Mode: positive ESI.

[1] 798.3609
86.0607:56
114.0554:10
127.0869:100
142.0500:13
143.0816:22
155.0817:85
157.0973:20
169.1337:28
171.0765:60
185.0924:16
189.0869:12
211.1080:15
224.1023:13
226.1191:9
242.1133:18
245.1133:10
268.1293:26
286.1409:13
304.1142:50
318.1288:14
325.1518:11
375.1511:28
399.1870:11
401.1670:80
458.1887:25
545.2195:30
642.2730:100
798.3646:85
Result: By mass alone: 171.0765 C7H11N2O3+, 157.0973 C7H13N2O2+, 155.0817 C7H11N2O2+, 143.0816 C6H11N2O2+, 142.0500 C6H8NO3+, 127.0869 C6H11N2O+, 114.0554 C5H8NO2+, 86.0607 C4H8NO+. Observed at 84 s.

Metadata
Sample origin: Alteromonas
MS platform: Q Exactive
Genotype: wild type
Extract: PPL SPE, acidified to pH 2
Medium: iron-free medium
Method: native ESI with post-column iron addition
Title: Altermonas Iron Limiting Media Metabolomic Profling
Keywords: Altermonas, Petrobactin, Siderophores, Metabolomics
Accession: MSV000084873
